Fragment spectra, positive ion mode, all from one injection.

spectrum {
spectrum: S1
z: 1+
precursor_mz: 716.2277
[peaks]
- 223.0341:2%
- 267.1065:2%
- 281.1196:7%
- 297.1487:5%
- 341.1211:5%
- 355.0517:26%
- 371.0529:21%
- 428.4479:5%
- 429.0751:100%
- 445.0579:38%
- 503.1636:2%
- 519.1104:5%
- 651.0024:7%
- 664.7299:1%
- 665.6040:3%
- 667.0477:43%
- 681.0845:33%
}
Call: Likely siloxane background ion. This scan alone may not settle the call. Eluted at 902 s.

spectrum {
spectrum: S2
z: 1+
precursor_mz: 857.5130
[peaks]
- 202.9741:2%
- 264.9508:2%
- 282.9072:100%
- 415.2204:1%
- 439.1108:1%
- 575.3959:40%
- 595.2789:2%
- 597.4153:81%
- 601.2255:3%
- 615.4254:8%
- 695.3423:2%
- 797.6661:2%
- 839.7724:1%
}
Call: Best ion formula, uncertain: C43H79NaO13P+. This scan alone may not settle the call. Eluted at 923 s.

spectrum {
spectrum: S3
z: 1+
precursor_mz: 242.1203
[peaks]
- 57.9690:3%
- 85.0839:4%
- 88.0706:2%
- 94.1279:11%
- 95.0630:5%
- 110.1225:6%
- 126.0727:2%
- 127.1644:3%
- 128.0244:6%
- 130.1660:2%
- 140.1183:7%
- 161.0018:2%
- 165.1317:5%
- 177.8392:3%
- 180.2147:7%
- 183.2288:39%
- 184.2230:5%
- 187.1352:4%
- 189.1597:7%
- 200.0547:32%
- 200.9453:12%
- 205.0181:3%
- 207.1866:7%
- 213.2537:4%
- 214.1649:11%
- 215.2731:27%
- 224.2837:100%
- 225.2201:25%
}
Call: Best ion formula, uncertain: C12H20NO2S+. This scan alone may not settle the call. Some main peaks are unassigned, so the spectrum may be mixed. Eluted at 865 s.

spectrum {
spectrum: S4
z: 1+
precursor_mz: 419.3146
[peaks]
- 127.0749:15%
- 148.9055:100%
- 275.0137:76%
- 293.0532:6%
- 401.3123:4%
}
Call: Best ion formula, uncertain: C26H43O4+. Some main peaks are unassigned, so the spectrum may be mixed. Eluted at 893 s.

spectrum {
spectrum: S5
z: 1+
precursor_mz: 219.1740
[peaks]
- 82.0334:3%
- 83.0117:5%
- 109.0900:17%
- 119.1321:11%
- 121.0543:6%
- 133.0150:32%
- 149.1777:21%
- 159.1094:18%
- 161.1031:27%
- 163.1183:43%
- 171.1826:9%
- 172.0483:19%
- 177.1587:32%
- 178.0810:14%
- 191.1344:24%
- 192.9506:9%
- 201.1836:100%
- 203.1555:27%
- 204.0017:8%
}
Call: Ion formula C15H23O+; adduct and structure open. This scan alone may not settle the call. Some main peaks are unassigned, so the spectrum may be mixed. Eluted at 857 s.

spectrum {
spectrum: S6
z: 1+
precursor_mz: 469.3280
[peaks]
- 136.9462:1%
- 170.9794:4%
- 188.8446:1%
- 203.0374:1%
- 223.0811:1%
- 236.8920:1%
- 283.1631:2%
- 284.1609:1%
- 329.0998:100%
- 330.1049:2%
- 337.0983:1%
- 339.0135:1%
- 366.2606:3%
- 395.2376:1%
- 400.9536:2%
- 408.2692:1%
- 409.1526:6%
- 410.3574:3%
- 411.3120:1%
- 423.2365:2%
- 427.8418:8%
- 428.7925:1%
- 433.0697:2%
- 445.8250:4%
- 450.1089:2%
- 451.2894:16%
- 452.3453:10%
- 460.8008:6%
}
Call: Best ion formula, uncertain: C28H46NaO4+. Another ion of the same compound would help confirm this. Some main peaks are unassigned, so the spectrum may be mixed. Eluted at 887 s.

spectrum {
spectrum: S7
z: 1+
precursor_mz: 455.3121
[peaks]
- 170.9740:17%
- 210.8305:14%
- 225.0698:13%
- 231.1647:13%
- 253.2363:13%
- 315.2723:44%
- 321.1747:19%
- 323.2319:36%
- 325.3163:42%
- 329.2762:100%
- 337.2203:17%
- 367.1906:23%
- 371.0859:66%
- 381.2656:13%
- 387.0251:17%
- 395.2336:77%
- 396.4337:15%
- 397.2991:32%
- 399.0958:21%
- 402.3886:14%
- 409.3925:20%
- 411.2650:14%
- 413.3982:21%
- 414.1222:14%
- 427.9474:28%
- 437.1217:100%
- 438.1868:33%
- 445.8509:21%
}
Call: Best ion formula, uncertain: C27H44NaO4+. Another ion of the same compound would help confirm this. Eluted at 866 s.

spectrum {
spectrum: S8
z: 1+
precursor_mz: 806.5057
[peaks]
- 152.0066:5% (C3H3N3NaO3+)
- 219.1743:4% (C15H23O+)
- 241.1562:4% (C15H22NaO+)
- 370.1734:19% (C18H25N3NaO4+)
- 588.3408:15%
- 806.5079:100% (C48H69N3NaO6+ (precursor))
}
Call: Tentatively CC(C)Cc1cc(Cn2c(=O)n(Cc3cc(CC(C)C)c(O)c(C(C)(C)C)c3)c(=O)n(Cc3cc(CC(C)C)c(O)c(C(C)(C)C)c3)c2=O)cc(C(C)(C)C)c1O or a related isomer (C48H69N3O6, [M+Na]+). Eluted at 851 s.
Possible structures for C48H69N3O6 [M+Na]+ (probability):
- 0.30 Irganox 3114, CC(C)(C)c1cc(Cn2c(=O)n(Cc3cc(C(C)(C)C)c(O)c(C(C)(C)C)c3)c(=O)n(Cc3cc(C(C)(C)C)c(O)c(C(C)(C)C)c3)c2=O)cc(C(C)(C)C)c1O
- 0.03 CC(C)Cc1cc(Cn2c(=O)n(Cc3cc(CC(C)C)c(O)c(C(C)(C)C)c3)c(=O)n(Cc3cc(CC(C)C)c(O)c(C(C)(C)C)c3)c2=O)cc(C(C)(C)C)c1O
- 0.67 something else

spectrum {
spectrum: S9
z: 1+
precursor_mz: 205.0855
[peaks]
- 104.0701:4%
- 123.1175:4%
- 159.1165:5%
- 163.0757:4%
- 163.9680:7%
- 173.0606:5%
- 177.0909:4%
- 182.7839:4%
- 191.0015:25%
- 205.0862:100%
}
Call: Best ion formula, uncertain: C12H13O3+. This scan alone may not settle the call. Eluted at 856 s.

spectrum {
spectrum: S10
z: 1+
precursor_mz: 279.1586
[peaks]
- 100.9827:1%
- 112.8869:1%
- 149.0233:100% (C8H5O3+ (C8H18O lost))
- 163.0571:1%
- 164.8298:1%
- 191.0191:1%
- 211.9137:2%
- 228.9286:1%
- 229.9238:24%
- 239.9020:4%
- 239.9216:9%
- 245.1872:1%
- 253.7752:1%
- 272.1683:1%
}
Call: Ion C16H23O4+, likely [M+H]+ of C16H22O4; structure open. This scan alone may not settle the call. Eluted at 858 s.
Possible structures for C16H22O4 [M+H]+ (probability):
- 0.25 Diisobutyl phthalate, CC(C)COC(=O)c1ccccc1C(=O)OCC(C)C
- 0.09 Dibutyl phthalate, CCCCOC(=O)c1ccccc1C(=O)OCCCC
- 0.06 Octyl hydrogen phthalate, CCCCCCCCOC(=O)c1ccccc1C(=O)O
- 0.60 something else

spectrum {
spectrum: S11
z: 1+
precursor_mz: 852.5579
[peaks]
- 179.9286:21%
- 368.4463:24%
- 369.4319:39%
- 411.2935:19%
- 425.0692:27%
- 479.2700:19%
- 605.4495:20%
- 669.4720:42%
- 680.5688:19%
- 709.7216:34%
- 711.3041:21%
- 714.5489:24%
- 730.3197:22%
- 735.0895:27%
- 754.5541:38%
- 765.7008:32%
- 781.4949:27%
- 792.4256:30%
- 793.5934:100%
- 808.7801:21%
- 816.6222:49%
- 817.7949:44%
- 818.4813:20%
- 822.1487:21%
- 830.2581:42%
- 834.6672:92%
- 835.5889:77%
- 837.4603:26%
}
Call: Best ion formula, uncertain: C43H83NO13P+. Another ion of the same compound would help confirm this. Eluted at 919 s.

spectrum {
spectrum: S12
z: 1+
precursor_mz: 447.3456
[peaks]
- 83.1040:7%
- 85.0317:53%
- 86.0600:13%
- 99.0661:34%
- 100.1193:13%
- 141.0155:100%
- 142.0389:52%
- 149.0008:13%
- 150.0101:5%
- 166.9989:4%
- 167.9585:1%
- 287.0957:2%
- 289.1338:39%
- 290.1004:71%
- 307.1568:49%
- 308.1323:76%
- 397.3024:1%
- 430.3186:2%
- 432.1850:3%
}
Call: Best ion formula, uncertain: C28H47O4+. This scan alone may not settle the call. Some main peaks are unassigned, so the spectrum may be mixed. Eluted at 907 s.

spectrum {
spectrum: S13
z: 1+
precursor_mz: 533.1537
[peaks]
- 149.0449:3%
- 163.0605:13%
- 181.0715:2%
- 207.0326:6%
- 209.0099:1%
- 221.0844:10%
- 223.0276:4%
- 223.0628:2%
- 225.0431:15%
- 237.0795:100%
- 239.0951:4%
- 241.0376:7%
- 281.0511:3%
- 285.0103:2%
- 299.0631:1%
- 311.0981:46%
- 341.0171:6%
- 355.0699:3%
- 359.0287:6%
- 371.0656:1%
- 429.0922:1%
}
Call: Formula candidates: C20H29N4O11S+ (97% of fragment height). Eluted at 855 s.

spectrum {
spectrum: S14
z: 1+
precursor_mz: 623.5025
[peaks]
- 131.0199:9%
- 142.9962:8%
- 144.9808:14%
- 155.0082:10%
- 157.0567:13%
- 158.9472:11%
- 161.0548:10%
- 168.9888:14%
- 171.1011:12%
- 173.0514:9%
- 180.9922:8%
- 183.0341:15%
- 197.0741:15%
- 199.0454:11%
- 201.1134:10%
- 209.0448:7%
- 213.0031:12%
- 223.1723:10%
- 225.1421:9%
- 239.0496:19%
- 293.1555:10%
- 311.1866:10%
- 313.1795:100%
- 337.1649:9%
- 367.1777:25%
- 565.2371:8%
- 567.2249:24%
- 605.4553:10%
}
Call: Ion formula C41H67O4+; adduct and structure open. This scan alone may not settle the call. Some main peaks are unassigned, so the spectrum may be mixed. Eluted at 873 s.

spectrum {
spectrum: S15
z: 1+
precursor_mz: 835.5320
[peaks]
- 356.2621:7%
- 371.1764:4% (C22H28O3P+)
- 505.2264:4%
- 555.2327:30%
- 575.4067:100% (C31H60O7P+)
- 579.1885:20%
- 597.5997:5%
- 649.8928:8%
- 650.5455:62% (C40H74O6+•)
- 651.4607:5%
- 652.4153:5%
- 672.0262:6%
- 690.6458:4%
- 703.4639:5%
- 705.5317:11% (C42H73O8+ (CH7O5P lost))
- 717.5283:5%
- 743.6461:7%
- 748.4202:4%
- 750.4784:54%
- 761.5782:12%
- 767.4002:8%
- 768.2478:7%
- 775.3626:7%
- 776.3007:6%
- 776.9190:7%
- 800.1550:4%
- 817.6235:20%
- 818.6210:36%
}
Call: Ion C43H80O13P+, likely [M+H]+ of C43H79O13P; structure open. This scan alone may not settle the call. Eluted at 918 s.

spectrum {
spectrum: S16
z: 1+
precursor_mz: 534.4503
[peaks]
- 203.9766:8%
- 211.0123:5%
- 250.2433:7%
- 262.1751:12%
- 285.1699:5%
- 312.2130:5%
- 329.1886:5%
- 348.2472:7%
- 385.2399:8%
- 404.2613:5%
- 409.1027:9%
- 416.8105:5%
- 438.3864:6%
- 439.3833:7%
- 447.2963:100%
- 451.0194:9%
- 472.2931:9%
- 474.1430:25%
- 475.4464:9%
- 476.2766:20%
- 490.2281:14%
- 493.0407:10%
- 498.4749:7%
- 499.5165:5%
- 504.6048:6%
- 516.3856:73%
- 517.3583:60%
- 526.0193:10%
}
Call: Best ion formula, uncertain: C33H60NO4+. This scan alone may not settle the call. Some main peaks are unassigned, so the spectrum may be mixed. Eluted at 922 s.

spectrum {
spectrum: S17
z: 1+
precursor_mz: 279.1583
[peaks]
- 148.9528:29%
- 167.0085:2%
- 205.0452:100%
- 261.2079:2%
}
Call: Best ion formula, uncertain: C16H23O4+. Some main peaks are unassigned, so the spectrum may be mixed. Eluted at 901 s.

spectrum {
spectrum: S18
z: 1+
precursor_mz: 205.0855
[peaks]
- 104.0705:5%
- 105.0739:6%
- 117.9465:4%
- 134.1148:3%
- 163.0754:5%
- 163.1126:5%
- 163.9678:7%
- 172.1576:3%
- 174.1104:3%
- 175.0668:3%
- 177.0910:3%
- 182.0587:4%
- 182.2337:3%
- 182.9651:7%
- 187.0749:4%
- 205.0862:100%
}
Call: Best ion formula, uncertain: C12H13O3+. This scan alone may not settle the call. Eluted at 879 s.

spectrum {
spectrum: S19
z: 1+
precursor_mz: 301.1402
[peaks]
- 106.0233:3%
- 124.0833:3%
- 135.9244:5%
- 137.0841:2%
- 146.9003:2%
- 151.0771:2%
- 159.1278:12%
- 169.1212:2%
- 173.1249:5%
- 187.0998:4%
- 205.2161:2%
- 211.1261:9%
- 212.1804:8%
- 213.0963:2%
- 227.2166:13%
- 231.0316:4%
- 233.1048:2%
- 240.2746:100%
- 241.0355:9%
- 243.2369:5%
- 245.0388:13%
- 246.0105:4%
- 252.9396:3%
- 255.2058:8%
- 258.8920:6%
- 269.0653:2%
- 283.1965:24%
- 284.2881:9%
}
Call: Best ion formula, uncertain: C16H22NaO4+. This scan alone may not settle the call. Some main peaks are unassigned, so the spectrum may be mixed. Eluted at 883 s.

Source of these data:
Species: Homo sapiens
Instrument: LTQ Velos ETD
Study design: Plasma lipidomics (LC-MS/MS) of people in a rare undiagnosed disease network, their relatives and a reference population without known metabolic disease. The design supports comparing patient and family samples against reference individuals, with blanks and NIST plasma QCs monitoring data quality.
Material: blood plasma
Method: LC-MS/MS lipidomics positive mode
Clinical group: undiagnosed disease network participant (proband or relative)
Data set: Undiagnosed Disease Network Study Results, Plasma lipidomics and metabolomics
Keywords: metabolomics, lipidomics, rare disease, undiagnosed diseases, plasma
